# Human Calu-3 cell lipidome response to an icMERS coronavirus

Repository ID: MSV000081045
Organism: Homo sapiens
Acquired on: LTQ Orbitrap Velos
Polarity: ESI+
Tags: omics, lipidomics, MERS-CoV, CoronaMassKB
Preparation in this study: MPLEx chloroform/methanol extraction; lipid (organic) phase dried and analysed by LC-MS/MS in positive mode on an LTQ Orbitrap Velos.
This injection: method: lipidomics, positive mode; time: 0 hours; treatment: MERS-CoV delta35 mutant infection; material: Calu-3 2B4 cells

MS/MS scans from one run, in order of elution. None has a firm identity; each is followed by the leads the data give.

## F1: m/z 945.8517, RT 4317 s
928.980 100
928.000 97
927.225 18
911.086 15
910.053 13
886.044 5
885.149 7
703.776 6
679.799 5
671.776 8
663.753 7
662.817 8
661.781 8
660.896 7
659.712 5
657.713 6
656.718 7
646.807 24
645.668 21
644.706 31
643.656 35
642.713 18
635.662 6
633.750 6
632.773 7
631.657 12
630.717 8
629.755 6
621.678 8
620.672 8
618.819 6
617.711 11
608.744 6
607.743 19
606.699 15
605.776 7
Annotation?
Best ion formula, uncertain: C59H113N2O6+. Another ion of the same compound would help confirm this.

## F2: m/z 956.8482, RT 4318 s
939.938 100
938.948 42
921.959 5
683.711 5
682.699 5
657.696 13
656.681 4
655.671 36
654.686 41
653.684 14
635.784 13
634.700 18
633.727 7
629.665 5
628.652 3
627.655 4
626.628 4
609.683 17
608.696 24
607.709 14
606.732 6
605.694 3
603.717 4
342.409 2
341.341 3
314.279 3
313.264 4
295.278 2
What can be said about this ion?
Best ion formula, uncertain: C61H112NO6+. The selected precursor is its M+2 isotope peak.

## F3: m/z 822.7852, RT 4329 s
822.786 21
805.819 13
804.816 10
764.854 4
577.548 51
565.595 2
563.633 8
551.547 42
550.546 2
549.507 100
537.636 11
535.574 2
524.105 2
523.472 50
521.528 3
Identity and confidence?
Best ion formula, uncertain: C52H104NO5+. This scan alone may not settle the call.

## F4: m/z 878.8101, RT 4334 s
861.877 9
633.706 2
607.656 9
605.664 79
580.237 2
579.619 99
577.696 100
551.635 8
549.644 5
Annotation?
Best ion formula, uncertain: C55H108NO6+. This scan alone may not settle the call.

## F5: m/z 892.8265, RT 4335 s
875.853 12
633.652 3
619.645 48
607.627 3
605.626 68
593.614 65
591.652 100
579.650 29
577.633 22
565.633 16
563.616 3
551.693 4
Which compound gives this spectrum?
The ion is C56H110NO6+. This scan alone may not settle the call.

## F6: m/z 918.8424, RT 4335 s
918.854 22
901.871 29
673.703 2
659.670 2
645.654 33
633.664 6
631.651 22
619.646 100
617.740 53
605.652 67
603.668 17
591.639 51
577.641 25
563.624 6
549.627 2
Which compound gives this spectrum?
The ion is C58H112NO6+. This scan alone may not settle the call.

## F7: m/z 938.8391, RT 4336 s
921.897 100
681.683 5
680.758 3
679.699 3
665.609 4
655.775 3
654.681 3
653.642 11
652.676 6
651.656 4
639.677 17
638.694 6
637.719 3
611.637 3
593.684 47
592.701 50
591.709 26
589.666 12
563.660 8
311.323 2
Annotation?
Best ion formula, uncertain: C61H110NO5+. The selected precursor is its M+2 isotope peak.

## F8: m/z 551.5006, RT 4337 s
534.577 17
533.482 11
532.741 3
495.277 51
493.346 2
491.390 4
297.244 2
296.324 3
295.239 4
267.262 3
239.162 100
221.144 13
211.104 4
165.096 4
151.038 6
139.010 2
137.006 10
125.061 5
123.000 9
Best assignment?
The ion is C35H67O4+. This scan alone may not settle the call.

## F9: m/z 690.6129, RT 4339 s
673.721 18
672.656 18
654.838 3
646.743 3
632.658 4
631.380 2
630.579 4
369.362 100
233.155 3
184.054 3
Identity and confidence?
Best ion formula, uncertain: C47H80NO2+. This scan alone may not settle the call.

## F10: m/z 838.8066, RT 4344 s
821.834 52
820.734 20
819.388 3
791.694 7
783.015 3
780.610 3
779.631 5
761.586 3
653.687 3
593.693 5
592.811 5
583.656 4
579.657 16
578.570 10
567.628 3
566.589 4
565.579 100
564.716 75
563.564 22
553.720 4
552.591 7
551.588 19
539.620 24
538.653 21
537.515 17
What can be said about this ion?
Best ion formula, uncertain: C53H106NO5+. The selected precursor is its M+2 isotope peak.

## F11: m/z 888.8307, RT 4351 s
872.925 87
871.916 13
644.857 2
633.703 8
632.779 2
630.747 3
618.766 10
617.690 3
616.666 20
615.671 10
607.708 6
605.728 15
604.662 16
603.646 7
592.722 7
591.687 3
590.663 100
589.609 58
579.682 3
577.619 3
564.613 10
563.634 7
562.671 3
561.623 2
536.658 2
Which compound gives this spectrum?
Best ion formula, uncertain: C57H110NO5+. This scan alone may not settle the call.

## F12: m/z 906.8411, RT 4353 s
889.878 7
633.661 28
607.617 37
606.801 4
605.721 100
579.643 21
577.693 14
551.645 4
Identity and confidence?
Best ion formula, uncertain: C57H112NO6+. This scan alone may not settle the call.

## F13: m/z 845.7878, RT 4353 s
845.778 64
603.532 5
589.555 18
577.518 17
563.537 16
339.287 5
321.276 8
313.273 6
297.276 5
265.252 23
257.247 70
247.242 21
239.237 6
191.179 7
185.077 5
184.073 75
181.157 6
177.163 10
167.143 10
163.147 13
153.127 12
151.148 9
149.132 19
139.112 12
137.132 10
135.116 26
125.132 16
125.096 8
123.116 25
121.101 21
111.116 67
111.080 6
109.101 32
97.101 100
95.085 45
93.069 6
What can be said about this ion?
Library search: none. No confident formula. By mass alone: 111.116 C8H15+, 97.101 C7H13+, 95.085 C7H11+.

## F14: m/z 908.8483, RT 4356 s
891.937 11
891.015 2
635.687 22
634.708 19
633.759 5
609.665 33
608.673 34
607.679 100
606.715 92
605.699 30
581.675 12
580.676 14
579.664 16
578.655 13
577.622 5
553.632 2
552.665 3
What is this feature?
Best ion formula, uncertain: C57H112NO6+. The selected precursor is its M+2 isotope peak.

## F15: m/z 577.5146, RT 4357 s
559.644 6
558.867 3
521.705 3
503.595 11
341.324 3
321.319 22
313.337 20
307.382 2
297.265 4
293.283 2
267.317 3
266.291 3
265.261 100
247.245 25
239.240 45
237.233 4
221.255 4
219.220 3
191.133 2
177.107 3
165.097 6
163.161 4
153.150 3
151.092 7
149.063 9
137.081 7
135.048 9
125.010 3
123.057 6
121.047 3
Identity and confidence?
The ion is C37H69O4+. This scan alone may not settle the call.
